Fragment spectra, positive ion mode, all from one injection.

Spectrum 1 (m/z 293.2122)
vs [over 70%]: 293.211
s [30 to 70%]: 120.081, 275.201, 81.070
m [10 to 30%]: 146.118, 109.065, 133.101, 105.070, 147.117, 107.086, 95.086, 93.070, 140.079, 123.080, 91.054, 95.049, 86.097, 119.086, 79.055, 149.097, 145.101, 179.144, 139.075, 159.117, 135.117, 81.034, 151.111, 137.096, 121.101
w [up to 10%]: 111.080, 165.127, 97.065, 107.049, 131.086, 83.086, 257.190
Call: Precursor loses H2O to 275.201, 2 H2O to 257.190. Fragments with one fitting formula: 165.127 C11H17O+, 159.117 C12H15+, 151.111 C10H15O+, 149.097 C10H13O+, 147.117 C11H15+, 145.101 C11H13+, 137.096 C9H13O+, 135.117 C10H15+, 133.101 C10H13+, 131.086 C10H11+, 123.080 C8H11O+, 121.101 C9H13+, 119.086 C9H11+, 111.080 C7H11O+, 109.065 C7H9O+, 107.086 C8H11+, 107.049 C7H7O+, 105.070 C8H9+, 97.065 C6H9O+, 95.086 C7H11+, 95.049 C6H7O+, 93.070 C7H9+, 91.054 C7H7+, 86.097 C5H12N+, 83.086 C6H11+, 81.070 C6H9+, 81.034 C5H5O+, 79.055 C6H7+. No confident formula. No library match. Eluted at 154 s.

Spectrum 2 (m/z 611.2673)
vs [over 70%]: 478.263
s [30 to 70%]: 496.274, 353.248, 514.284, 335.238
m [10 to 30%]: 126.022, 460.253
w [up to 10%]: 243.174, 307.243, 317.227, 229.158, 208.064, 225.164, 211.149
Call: C26H47N2O10S2+; most likely C26H43NO10S2 as [M+NH4]+. No structure assigned. Eluted at 153 s.

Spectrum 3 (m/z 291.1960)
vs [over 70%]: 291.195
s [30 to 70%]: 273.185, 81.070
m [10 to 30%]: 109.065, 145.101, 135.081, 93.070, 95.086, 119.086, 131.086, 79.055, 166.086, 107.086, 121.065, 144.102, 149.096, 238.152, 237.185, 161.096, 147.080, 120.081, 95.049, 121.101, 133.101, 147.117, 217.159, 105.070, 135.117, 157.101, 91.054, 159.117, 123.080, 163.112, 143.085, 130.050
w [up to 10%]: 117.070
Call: Precursor loses H2O to 273.185. Fragments with one fitting formula: 163.112 C11H15O+, 159.117 C12H15+, 157.101 C12H13+, 149.096 C10H13O+, 147.117 C11H15+, 145.101 C11H13+, 135.117 C10H15+, 135.081 C9H11O+, 133.101 C10H13+, 131.086 C10H11+, 123.080 C8H11O+, 121.101 C9H13+, 121.065 C8H9O+, 119.086 C9H11+, 117.070 C9H9+, 109.065 C7H9O+, 107.086 C8H11+, 105.070 C8H9+, 95.086 C7H11+, 95.049 C6H7O+, 93.070 C7H9+, 91.054 C7H7+, 81.070 C6H9+, 79.055 C6H7+. No confident formula. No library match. Eluted at 165 s.

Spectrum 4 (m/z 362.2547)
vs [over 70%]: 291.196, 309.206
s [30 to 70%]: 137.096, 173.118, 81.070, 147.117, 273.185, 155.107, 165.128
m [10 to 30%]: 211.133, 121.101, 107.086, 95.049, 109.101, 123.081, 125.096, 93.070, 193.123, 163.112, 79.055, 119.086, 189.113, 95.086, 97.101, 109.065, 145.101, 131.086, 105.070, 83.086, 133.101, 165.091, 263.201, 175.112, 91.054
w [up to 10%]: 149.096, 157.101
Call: [M+NH4]+ of C18H32O6; a weak lead is delta14-9-PhytoF, CCC(O)C=CC(O)C1CC(O)C(CCCCCCCC(=O)O)O1 or something close to it. Eluted at 154 s.
Peak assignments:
  79.055: C6H7+
  81.070: C6H9+
  83.086: C6H11+
  91.054: C7H7+
  93.070: C7H9+
  95.049: C6H7O+
  95.086: C7H11+
  97.101: C7H13+
  105.070: C8H9+
  107.086: C8H11+
  109.065: C7H9O+
  109.101: C8H13+
  119.086: C9H11+
  121.101: C9H13+
  123.081: C8H11O+
  125.096: C8H13O+
  131.086: C10H11+
  133.101: C10H13+
  137.096: C9H13O+
  145.101: C11H13+
  147.117: C11H15+
  149.096: C10H13O+
  155.107: C9H15O2+
  157.101: C12H13+
  163.112: C11H15O+
  165.091: C10H13O2+
  165.128: C11H17O+
  173.118: C9H17O3+
  175.112: C12H15O+
  189.113: C9H17O4+
  193.123: C12H17O2+
  263.201: C17H27O2+ loss of CH9NO4
  273.185: C18H25O2+ loss of H11NO4
  291.196: C18H27O3+ loss of H9NO3
  309.206: C18H29O4+ loss of 2 H2O + NH3
Candidates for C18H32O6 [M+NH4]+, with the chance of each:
  delta14-10-PhytoF, CCC(O)C=CC1OC(C(O)CCCCCCCC(=O)O)CC1O, p=0.13
  delta14-9-PhytoF, CCC(O)C=CC(O)C1CC(O)C(CCCCCCCC(=O)O)O1, p=0.09
  delta10-13-PhytoF, CCC1OC(C(O)C=CC(O)CCCCCCCC(=O)O)CC1O, p=0.04
  FA 18:2+4O, CCC(O)C1CC(O)C(C=CC(O)CCCCCCCC(=O)O)O1, p=0.04
  something else, p=0.70

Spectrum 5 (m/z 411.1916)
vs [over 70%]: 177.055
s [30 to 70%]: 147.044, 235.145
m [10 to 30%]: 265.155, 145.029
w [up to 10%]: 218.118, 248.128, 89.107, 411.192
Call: [M+H]+ of C23H26N2O5, probably COc1cc(C=CC(=O)NCCCCNC(=O)C=Cc2ccc(O)cc2)ccc1O. Class: Cinnamic acids and derivatives. Eluted at 171 s.
Peak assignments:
  89.107: C4H13N2+
  145.029: C9H5O2+
  147.044: C9H7O2+ coumaroyl acylium
  177.055: C10H9O3+ feruloyl acylium
  218.118: C13H16NO2+
  235.145: C13H19N2O2+
  248.128: C14H18NO3+
  265.155: C14H21N2O3+
  411.192: C23H27N2O5+ precursor
Candidates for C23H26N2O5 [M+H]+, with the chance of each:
  COc1cc(C=CC(=O)NCCCCNC(=O)C=Cc2ccc(O)cc2)ccc1O, p=0.73
  Coumaroyl feruloylputrescine, COc1cc(C=CC(=O)N(CCCCN)C(=O)C=Cc2ccc(O)cc2)ccc1O, p=0.04
  something else, p=0.23

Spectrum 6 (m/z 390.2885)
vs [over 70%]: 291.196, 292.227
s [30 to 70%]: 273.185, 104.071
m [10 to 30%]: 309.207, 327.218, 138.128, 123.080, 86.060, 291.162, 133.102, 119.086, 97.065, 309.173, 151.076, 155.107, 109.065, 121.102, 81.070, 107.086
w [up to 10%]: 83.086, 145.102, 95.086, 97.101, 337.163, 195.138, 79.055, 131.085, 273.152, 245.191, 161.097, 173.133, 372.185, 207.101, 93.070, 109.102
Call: Fragments with one fitting formula: 173.133 C13H17+, 151.076 C9H11O2+, 138.128 C9H16N+, 133.102 C10H13+, 131.085 C10H11+, 123.080 C8H11O+, 121.102 C9H13+, 119.086 C9H11+, 109.102 C8H13+, 109.065 C7H9O+, 107.086 C8H11+, 104.071 C4H10NO2+, 97.101 C7H13+, 97.065 C6H9O+, 95.086 C7H11+, 93.070 C7H9+, 86.060 C4H8NO+, 83.086 C6H11+, 81.070 C6H9+, 79.055 C6H7+. No confident formula. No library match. Eluted at 173 s.

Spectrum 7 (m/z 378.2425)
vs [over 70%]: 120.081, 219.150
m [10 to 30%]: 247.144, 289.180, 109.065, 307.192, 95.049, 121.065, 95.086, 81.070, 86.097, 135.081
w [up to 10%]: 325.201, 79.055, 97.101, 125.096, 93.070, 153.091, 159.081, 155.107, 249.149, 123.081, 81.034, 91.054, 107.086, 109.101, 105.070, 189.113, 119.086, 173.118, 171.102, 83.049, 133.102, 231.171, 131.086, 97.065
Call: Fragments with one fitting formula: 173.118 C9H17O3+, 171.102 C9H15O3+, 155.107 C9H15O2+, 153.091 C9H13O2+, 135.081 C9H11O+, 133.102 C10H13+, 131.086 C10H11+, 125.096 C8H13O+, 123.081 C8H11O+, 121.065 C8H9O+, 120.081 C8H10N+, 119.086 C9H11+, 109.101 C8H13+, 109.065 C7H9O+, 107.086 C8H11+, 105.070 C8H9+, 97.101 C7H13+, 97.065 C6H9O+, 95.086 C7H11+, 95.049 C6H7O+, 93.070 C7H9+, 91.054 C7H7+, 86.097 C5H12N+, 83.049 C5H7O+, 81.070 C6H9+, 81.034 C5H5O+, 79.055 C6H7+. No confident formula. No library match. Eluted at 145 s.

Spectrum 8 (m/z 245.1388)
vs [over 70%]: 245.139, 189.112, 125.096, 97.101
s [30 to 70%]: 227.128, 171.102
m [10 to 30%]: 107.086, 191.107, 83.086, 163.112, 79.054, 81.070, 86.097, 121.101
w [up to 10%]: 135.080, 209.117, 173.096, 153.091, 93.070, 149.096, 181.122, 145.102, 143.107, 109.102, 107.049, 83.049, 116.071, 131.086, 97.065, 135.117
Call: Precursor loses H2O to 227.128, 2 H2O to 209.117, 3 H2O to 191.107, C6H10O5 to 83.086. Fragments with one fitting formula: 171.102 C9H15O3+, 153.091 C9H13O2+, 143.107 C8H15O2+, 125.096 C8H13O+, 121.101 C9H13+, 109.102 C8H13+, 107.086 C8H11+, 97.101 C7H13+, 93.070 C7H9+, 86.097 C5H12N+, 83.086 C6H11+, 83.049 C5H7O+, 81.070 C6H9+, 79.054 C6H7+. No confident formula. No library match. Eluted at 148 s.

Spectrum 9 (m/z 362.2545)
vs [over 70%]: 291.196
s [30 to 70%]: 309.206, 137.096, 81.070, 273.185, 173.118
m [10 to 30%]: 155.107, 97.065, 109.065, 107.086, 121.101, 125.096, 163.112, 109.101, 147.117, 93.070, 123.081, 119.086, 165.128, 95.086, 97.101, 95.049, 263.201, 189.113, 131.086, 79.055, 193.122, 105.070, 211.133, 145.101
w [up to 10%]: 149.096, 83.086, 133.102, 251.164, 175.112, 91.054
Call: [M+NH4]+ of C18H32O6; a weak lead is delta14-9-PhytoF, CCC(O)C=CC(O)C1CC(O)C(CCCCCCCC(=O)O)O1 or something close to it. Eluted at 160 s.
Peak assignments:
  79.055: C6H7+
  81.070: C6H9+
  83.086: C6H11+
  91.054: C7H7+
  93.070: C7H9+
  95.049: C6H7O+
  95.086: C7H11+
  97.065: C6H9O+
  97.101: C7H13+
  105.070: C8H9+
  107.086: C8H11+
  109.065: C7H9O+
  109.101: C8H13+
  119.086: C9H11+
  121.101: C9H13+
  123.081: C8H11O+
  125.096: C8H13O+
  131.086: C10H11+
  133.102: C10H13+
  137.096: C9H13O+
  145.101: C11H13+
  147.117: C11H15+
  149.096: C10H13O+
  155.107: C9H15O2+
  163.112: C11H15O+
  165.128: C11H17O+
  173.118: C9H17O3+
  175.112: C12H15O+
  189.113: C9H17O4+
  193.122: C12H17O2+
  251.164: C15H23O3+
  263.201: C17H27O2+ loss of CH9NO4
  273.185: C18H25O2+ loss of H11NO4
  291.196: C18H27O3+ loss of H9NO3
  309.206: C18H29O4+ loss of 2 H2O + NH3
Candidates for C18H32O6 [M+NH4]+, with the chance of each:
  delta14-10-PhytoF, CCC(O)C=CC1OC(C(O)CCCCCCCC(=O)O)CC1O, p=0.13
  delta14-9-PhytoF, CCC(O)C=CC(O)C1CC(O)C(CCCCCCCC(=O)O)O1, p=0.09
  delta10-13-PhytoF, CCC1OC(C(O)C=CC(O)CCCCCCCC(=O)O)CC1O, p=0.04
  FA 18:2+4O, CCC(O)C1CC(O)C(C=CC(O)CCCCCCCC(=O)O)O1, p=0.04
  something else, p=0.70

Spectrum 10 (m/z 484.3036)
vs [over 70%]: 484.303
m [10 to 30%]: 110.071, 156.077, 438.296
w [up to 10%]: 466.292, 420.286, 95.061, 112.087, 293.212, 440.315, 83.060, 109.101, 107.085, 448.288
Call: Ion formula probably C24H42N3O7+. This scan alone may not settle the call. Eluted at 148 s.
Peak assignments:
  83.060: C4H7N2+
  95.061: C5H7N2+
  107.085: C8H11+
  109.101: C8H13+
  110.071: C5H8N3+
  112.087: C5H10N3+
  156.077: C6H10N3O2+
  293.212: C18H29O3+
  420.286: C23H38N3O4+ loss of CH2O2 + H2O
  438.296: C23H40N3O5+ loss of CH2O2
  466.292: C24H40N3O6+ loss of H2O
  484.303: C24H42N3O7+ precursor

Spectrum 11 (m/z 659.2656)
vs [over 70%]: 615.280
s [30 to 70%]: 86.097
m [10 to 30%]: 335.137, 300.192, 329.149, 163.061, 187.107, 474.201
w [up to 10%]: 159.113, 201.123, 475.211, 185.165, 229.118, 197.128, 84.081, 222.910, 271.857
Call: Fragments with one fitting formula: 163.061 C6H11O5+, 159.113 C7H15N2O2+, 86.097 C5H12N+, 84.081 C5H10N+. No confident formula. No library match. Eluted at 142 s.

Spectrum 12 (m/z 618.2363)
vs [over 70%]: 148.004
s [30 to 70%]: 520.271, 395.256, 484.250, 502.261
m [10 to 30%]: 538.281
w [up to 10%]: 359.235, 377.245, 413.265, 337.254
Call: [M+Na]+ of C26H45NO10S2; a weak lead is 3-Sulfocholyltaurine, CC(CCC(=O)NCCS(=O)(=O)O)C1CCC2C3C(O)CC4CC(OS(=O)(=O)O)CCC4(C)C3CC(O)C12C or something close to it. Eluted at 169 s.
Peak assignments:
  484.250: C25H40O7S+•
  502.261: C25H42O8S+•
  520.271: C26H43NNaO6S+ loss of H2O4S
  538.281: C26H45NNaO7S+ loss of SO3
Candidates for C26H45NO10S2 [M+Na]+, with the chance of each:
  3-Sulfocholyltaurine, CC(CCC(=O)NCCS(=O)(=O)O)C1CCC2C3C(O)CC4CC(OS(=O)(=O)O)CCC4(C)C3CC(O)C12C, p=0.14
  CC(CCC(=O)NCCS(=O)(=O)O)C1CCC2C3C(OS(=O)(=O)O)CC4CC(O)CCC4(C)C3CC(O)C12C, p=0.09
  CC(CCC(=O)NCCS(=O)(=O)O)C1CCC2C3C(OS(=O)(=O)O)C(O)C4CC(O)CCC4(C)C3CCC12C, p=0.07
  something else, p=0.70

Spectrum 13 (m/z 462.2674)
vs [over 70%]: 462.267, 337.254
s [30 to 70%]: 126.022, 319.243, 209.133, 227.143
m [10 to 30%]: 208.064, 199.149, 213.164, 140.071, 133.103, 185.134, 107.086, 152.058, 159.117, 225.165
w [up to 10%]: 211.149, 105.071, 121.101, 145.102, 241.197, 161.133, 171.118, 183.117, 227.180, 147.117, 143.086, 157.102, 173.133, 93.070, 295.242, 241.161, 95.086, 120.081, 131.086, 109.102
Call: Ion formula probably C26H40NO4S+. May be an in-source fragment. Eluted at 171 s.
Peak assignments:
  93.070: C7H9+
  95.086: C7H11+
  105.071: C8H9+
  107.086: C8H11+
  109.102: C8H13+
  120.081: C8H10N+
  121.101: C9H13+
  126.022: C2H8NO3S+
  131.086: C10H11+
  140.071: C7H10NO2+
  143.086: C11H11+
  145.102: C11H13+
  147.117: C11H15+
  157.102: C12H13+
  159.117: C12H15+
  161.133: C12H17+
  173.133: C13H17+
  183.117: C14H15+
  185.134: C14H17+
  199.149: C15H19+
  208.064: C7H14NO4S+
  209.133: C16H17+
  211.149: C16H19+
  213.164: C16H21+
  227.143: C16H19O+
  227.180: C17H23+
  295.242: C22H31+
  319.243: C24H31+
  337.254: C24H33O+
  462.267: C26H40NO4S+ precursor

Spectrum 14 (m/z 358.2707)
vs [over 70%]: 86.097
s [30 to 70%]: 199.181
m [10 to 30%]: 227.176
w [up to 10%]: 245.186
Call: C18H36N3O4+; most likely C18H35N3O4 as [M+H]+. No structure assigned. Eluted at 140 s.
Peak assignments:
  86.097: C5H12N+
  199.181: C11H23N2O+
  227.176: C12H23N2O2+
  245.186: C12H25N2O3+
Candidates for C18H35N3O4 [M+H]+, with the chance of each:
  Leu-leu-leu, CC(C)CC(N)C(=O)NC(CC(C)C)C(=O)NC(CC(C)C)C(=O)O, p=0.15
  Ile-Ile-Ile, CCC(C)C(N)C(=O)NC(C(=O)NC(C(=O)O)C(C)CC)C(C)CC, p=0.04
  something else, p=0.81

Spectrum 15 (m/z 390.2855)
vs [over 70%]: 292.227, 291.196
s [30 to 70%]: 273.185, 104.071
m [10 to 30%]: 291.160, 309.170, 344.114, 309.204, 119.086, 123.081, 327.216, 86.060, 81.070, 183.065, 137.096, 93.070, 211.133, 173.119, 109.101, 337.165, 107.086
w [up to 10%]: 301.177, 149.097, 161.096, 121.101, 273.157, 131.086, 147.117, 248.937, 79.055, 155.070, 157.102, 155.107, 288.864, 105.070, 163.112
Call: Ion formula probably C20H40NO6+. This scan alone may not settle the call. Eluted at 172 s.
Peak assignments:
  79.055: C6H7+
  81.070: C6H9+
  86.060: C4H8NO+
  93.070: C7H9+
  104.071: C4H10NO2+
  105.070: C8H9+
  107.086: C8H11+
  109.101: C8H13+
  119.086: C9H11+
  121.101: C9H13+
  123.081: C8H11O+
  131.086: C10H11+
  137.096: C9H13O+
  147.117: C11H15+
  149.097: C10H13O+
  155.070: C8H11O3+
  155.107: C9H15O2+
  157.102: C12H13+
  161.096: C11H13O+
  163.112: C11H15O+
  183.065: C9H11O4+
  211.133: C12H19O3+
  273.185: C18H25O2+
  291.196: C18H27O3+ loss of C2H13NO3
  292.227: C18H30NO2+ loss of C2H10O4
  327.216: C18H31O5+ loss of C2H9NO

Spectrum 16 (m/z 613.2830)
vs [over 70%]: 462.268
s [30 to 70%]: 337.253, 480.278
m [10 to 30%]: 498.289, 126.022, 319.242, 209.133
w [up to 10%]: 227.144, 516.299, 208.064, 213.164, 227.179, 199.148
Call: Ion formula C26H49N2O10S2+; adduct and structure open. Eluted at 168 s.

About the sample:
Organism: Mus musculus
MS platform: Q Exactive
Study design: Fecal metabolomics of mice on normal chow or high-fat diet, given a bile salt hydrolase (BSH) treatment, an inactive BSH control, or a vehicle. The design tests how BSH activity and diet change the fecal metabolome.
Preparation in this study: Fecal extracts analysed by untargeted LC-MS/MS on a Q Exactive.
Material: feces
Medium: normal chow diet
Treatment: vehicle
Dataset: BSH diet mouse fecal QE
